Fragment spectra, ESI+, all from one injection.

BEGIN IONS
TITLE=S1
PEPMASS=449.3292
105.0333 12 C7H5O+
149.0599 82 C9H9O2+
150.0629 9
163.0686 9
173.0738 6
197.1243 6
223.1101 6 C16H15O+
269.2472 11 C17H33O2+
283.2633 100 C18H35O2+
284.2667 24
311.2958 6 C20H39O2+
365.1294 9
411.3729 7
429.3500 6
429.3903 10
433.2151 7
447.2115 6
447.3426 30
END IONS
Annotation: [M+H]+ of C27H44O5; a weak lead is 2-(2-hexadecanoyloxyethoxy)ethyl benzoate, CCCCCCCCCCCCCCCC(=O)OCCOCCOC(=O)c1ccccc1 or something close to it. Likely class: Benzene and substituted derivatives. This scan alone may not settle the call. RT 8.8 min.
Candidates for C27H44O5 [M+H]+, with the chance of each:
2-(2-hexadecanoyloxyethoxy)ethyl benzoate, CCCCCCCCCCCCCCCC(=O)OCCOCCOC(=O)c1ccccc1 (66%)
something else (34%)

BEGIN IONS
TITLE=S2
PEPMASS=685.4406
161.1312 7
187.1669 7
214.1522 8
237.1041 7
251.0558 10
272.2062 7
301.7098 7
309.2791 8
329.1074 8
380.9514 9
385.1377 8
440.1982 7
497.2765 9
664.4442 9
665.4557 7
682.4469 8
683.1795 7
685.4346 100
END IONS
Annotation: Best ion formula, uncertain: C42H63NaO4P+. Another ion of the same compound would help confirm this. RT 8.9 min.

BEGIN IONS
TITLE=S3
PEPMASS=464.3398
95.0857 7 C7H11+
105.0339 25 C7H5O+
119.0875 6
149.0595 50 C9H9O2+
150.0617 12
163.0745 37 C10H11O2+
164.0772 12
189.1631 7 C14H21+
211.1450 7 C16H19+
267.2331 67 C17H31O2+
268.2337 14
281.2470 100 C18H33O2+
282.2502 26
291.2078 6
353.2137 7
375.2825 6
399.1674 6
422.2594 7
END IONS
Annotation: Best ion formula, uncertain: C27H46NO5+. Another ion of the same compound would help confirm this. RT 8.4 min.

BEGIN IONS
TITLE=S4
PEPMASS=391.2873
97.0659 5 C6H9O+
121.0280 13 C7H5O2+
131.0885 5
145.0977 6
149.0232 100 C8H5O3+
150.0298 5
159.1163 5 C12H15+
163.0626 6
167.0332 12 C8H7O4+
195.0719 5
255.2298 15 C16H31O2+
256.2328 6
259.1902 5 C14H27O4+
269.2491 5 C17H33O2+
279.1652 7
280.1694 5
281.1696 8
389.3019 8
END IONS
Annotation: Ion C24H39O4+, likely [M+H]+ of C24H38O4; structure open. Likely class: Benzene and substituted derivatives. RT 8.5 min.
Candidates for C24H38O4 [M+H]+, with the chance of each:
Dioctyl Phthalate, CCCCCCCCOC(=O)c1ccccc1C(=O)OCCCCCCCC (4%)
CCCCCCC(C)OC(=O)c1ccccc1C(=O)OC(C)CCCCCC (3%)
2-O-octan-3-yl 1-O-octyl benzene-1,2-dicarboxylate, CCCCCCCCOC(=O)c1ccccc1C(=O)OC(CC)CCCCC (3%)
something else (90%)

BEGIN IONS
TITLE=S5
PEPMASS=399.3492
93.0685 5 C7H9+
108.0920 7
121.1031 5
141.9952 6
159.0154 5
163.1312 15 C8H19O3+
175.1465 5 C13H19+
219.2190 6
220.2088 5
225.2177 5 C15H29O+
237.2176 11 C16H29O+
243.2032 6
268.2248 5
281.2469 100 C18H33O2+
282.2469 21
292.2862 5
364.0206 5
397.3246 8
END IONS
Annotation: Best ion formula, uncertain: C24H47O4+. This scan alone may not settle the call. RT 8.7 min.
Candidates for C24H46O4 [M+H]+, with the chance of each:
Dilauroyl peroxide, CCCCCCCCCCCC(=O)OOC(=O)CCCCCCCCCCC (6%)
propan-2-yl (Z)-2-(2-hydroxypropoxy)octadec-9-enoate, CCCCCCCCC=CCCCCCCC(OCC(C)O)C(=O)OC(C)C (4%)
something else (90%)

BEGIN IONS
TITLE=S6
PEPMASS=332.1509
91.0558 4
105.0337 37 C7H5O+
106.0353 7
129.9870 3
149.0602 100 C9H9O2+
150.0244 3
150.0644 12
198.9826 4
213.1525 3
END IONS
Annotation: Likely Diethylene glycol dibenzoate, O=C(OCCOCCOC(=O)c1ccccc1)c1ccccc1 or a close isomer (C18H18O5, [M+NH4]+). Likely class: Benzene and substituted derivatives. RT 9.8 min.
Candidates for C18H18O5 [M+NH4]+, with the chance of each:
Diethylene glycol dibenzoate, O=C(OCCOCCOC(=O)c1ccccc1)c1ccccc1 (48%)
something else (52%)

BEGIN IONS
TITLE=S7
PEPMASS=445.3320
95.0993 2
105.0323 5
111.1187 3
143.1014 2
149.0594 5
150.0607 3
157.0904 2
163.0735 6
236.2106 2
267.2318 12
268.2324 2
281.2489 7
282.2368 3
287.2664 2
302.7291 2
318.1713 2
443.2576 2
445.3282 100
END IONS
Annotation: Best ion formula, uncertain: C26H46NaO4+. Another ion of the same compound would help confirm this. RT 8.4 min.

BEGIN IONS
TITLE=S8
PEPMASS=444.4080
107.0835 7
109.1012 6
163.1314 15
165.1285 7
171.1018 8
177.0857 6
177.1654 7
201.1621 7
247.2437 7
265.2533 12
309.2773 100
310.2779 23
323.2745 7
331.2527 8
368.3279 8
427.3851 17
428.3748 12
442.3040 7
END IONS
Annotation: Ion formula C26H54NO4+; adduct and structure open. This scan alone may not settle the call. Some main peaks are unassigned, so the spectrum may be mixed. RT 9.2 min.

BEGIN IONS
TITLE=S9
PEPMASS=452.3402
96.9738 3
105.0341 22 C7H5O+
135.0728 3
137.1001 3
149.0593 70 C9H9O2+
150.0629 9
151.0658 4
161.0804 3
163.0757 5 C10H11O2+
211.1391 3
255.2305 11 C16H31O2+
256.2273 3
269.1795 3
269.2474 100 C17H33O2+
270.2486 22
271.2444 5
365.1301 6
413.2611 5
END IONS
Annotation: Ion C26H46NO5+, likely [M+NH4]+ of C26H42O5; structure open. RT 8.5 min.
Candidates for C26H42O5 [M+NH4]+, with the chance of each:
CCCCCCCCCCCCCCC(=O)OCCOCCOC(=O)c1ccccc1 (in silico) (8%)
CCCCCCCCCCCCCC(=O)OCC(C)OCCOC(=O)c1ccccc1 (in silico) (3%)
something else (89%)

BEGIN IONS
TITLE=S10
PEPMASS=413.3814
105.0686 12 C8H9+
119.0853 11 C9H11+
129.0710 9 C10H9+
130.0730 8
131.0860 14 C10H11+
133.1012 8 C10H13+
159.1163 25 C12H15+
161.1322 12 C12H17+
165.1259 8 C11H17O+
173.1345 16
191.1440 10 C13H19O+
241.1953 8 C18H25+
275.2752 9
301.1425 10
395.3666 75 C29H47+
396.3729 16
411.3598 36
413.3791 100 C29H49O+ (precursor)
END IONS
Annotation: Best ion formula, uncertain: C29H49O+. RT 8.5 min.

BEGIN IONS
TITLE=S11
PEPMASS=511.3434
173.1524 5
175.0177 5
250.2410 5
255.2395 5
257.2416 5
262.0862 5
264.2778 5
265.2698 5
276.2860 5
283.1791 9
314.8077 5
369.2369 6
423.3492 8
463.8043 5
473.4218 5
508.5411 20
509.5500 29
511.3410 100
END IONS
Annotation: Best ion formula, uncertain: C30H48NaO5+. Another ion of the same compound would help confirm this. RT 9.1 min.

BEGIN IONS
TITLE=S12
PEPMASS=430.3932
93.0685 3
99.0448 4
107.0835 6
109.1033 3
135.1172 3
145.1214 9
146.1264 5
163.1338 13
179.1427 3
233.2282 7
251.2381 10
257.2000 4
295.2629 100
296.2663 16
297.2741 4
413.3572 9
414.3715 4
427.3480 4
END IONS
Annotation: Best ion formula, uncertain: C25H52NO4+. Some main peaks are unassigned, so the spectrum may be mixed. RT 9.0 min.

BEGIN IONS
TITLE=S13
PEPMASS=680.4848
251.0446 6 C12H12O4P+
307.1116 5 C23H15O+
327.0794 23
328.0798 7
337.1066 10
365.1341 21
383.1404 39 C22H24O4P+
384.1448 13
439.2032 41 C26H32O4P+
440.2060 15
495.2690 23
496.2690 8
551.3313 5 C34H48O4P+
607.3901 8 C38H56O4P+
608.3927 5
663.4510 100 C42H64O4P+
664.4569 36
665.4556 9
END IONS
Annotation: Likely Tris(2,4-di-tert-butylphenyl)phosphate, CC(C)(C)c1ccc(OP(=O)(Oc2ccc(C(C)(C)C)cc2C(C)(C)C)Oc2ccc(C(C)(C)C)cc2C(C)(C)C)c(C(C)(C)C)c1 (C42H63O4P, [M+NH4]+). RT 8.9 min.
Candidates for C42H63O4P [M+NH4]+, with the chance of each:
Tris(2,4-di-tert-butylphenyl)phosphate, CC(C)(C)c1ccc(OP(=O)(Oc2ccc(C(C)(C)C)cc2C(C)(C)C)Oc2ccc(C(C)(C)C)cc2C(C)(C)C)c(C(C)(C)C)c1 (84%)
something else (16%)

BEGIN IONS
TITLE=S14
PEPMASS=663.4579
214.1522 3
251.0485 7
269.2478 4
283.2604 3
327.0766 25
327.7499 4
328.0806 14
383.1414 40 C22H24O4P+
384.1444 11
439.2039 19 C26H32O4P+
440.2100 7
495.2633 7 C30H40O4P+
496.2672 6
551.3378 5
552.3319 3
607.3909 32 C38H56O4P+
608.3948 13
663.4551 100 C42H64O4P+ (precursor)
END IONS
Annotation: Likely Tris(2,4-di-tert-butylphenyl)phosphate, CC(C)(C)c1ccc(OP(=O)(Oc2ccc(C(C)(C)C)cc2C(C)(C)C)Oc2ccc(C(C)(C)C)cc2C(C)(C)C)c(C(C)(C)C)c1 (C42H63O4P, [M+H]+). Likely class: Organic phosphoric acids and derivatives. RT 9.0 min.
Candidates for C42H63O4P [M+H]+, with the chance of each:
Tris(2,4-di-tert-butylphenyl)phosphate, CC(C)(C)c1ccc(OP(=O)(Oc2ccc(C(C)(C)C)cc2C(C)(C)C)Oc2ccc(C(C)(C)C)cc2C(C)(C)C)c(C(C)(C)C)c1 (71%)
something else (29%)

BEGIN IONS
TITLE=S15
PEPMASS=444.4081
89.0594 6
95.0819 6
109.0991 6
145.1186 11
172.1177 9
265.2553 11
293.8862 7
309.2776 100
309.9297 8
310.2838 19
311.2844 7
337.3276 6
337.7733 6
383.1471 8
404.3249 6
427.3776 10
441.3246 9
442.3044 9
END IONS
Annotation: Ion formula C26H54NO4+; adduct and structure open. This scan alone may not settle the call. Some main peaks are unassigned, so the spectrum may be mixed. RT 9.2 min.

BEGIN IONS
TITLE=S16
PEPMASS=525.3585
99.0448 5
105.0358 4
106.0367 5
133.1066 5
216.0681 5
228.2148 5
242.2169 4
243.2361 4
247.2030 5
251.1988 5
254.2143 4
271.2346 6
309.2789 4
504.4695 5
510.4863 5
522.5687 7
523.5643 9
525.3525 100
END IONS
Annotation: Best ion formula, uncertain: C31H50NaO5+. Another ion of the same compound would help confirm this. RT 9.4 min.

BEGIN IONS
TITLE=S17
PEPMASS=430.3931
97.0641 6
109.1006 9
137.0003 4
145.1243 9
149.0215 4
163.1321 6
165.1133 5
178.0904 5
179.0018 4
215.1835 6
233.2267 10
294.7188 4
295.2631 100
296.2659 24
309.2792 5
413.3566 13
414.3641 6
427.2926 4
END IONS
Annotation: Best ion formula, uncertain: C25H52NO4+. Some main peaks are unassigned, so the spectrum may be mixed. RT 9.0 min.

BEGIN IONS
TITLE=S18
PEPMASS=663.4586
147.1178 7 C11H15+
251.0478 25
307.1093 9
327.0773 73
328.0776 16
345.2696 8
383.1402 70 C22H24O4P+
384.1431 16
385.1422 6
412.3693 6
439.2052 42 C26H32O4P+
440.2097 14
495.2614 15 C30H40O4P+
551.3257 12 C34H48O4P+
552.3140 12
607.3922 30 C38H56O4P+
608.3986 20
663.4537 100 C42H64O4P+ (precursor)
END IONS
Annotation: Best ion formula, uncertain: C42H64O4P+. RT 9.0 min.
Candidates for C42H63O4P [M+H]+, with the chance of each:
Tris(2,4-di-tert-butylphenyl)phosphate, CC(C)(C)c1ccc(OP(=O)(Oc2ccc(C(C)(C)C)cc2C(C)(C)C)Oc2ccc(C(C)(C)C)cc2C(C)(C)C)c(C(C)(C)C)c1 (14%)
tris(2,6-ditert-butylphenyl) phosphate, CC(C)(C)c1cccc(C(C)(C)C)c1OP(=O)(Oc1c(C(C)(C)C)cccc1C(C)(C)C)Oc1c(C(C)(C)C)cccc1C(C)(C)C (4%)
tris(2,3-ditert-butylphenyl) phosphate, CC(C)(C)c1cccc(OP(=O)(Oc2cccc(C(C)(C)C)c2C(C)(C)C)Oc2cccc(C(C)(C)C)c2C(C)(C)C)c1C(C)(C)C (3%)
something else (79%)

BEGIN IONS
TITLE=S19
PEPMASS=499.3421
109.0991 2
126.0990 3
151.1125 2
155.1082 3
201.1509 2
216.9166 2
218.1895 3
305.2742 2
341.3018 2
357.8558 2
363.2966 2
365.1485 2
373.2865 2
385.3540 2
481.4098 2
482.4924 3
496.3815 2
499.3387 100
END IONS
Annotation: Best ion formula, uncertain: C29H48NaO5+. Another ion of the same compound would help confirm this. RT 9.3 min.

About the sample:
Organism or sample type: Homo sapiens
MS platform: maXis
Material: skin swab
Study: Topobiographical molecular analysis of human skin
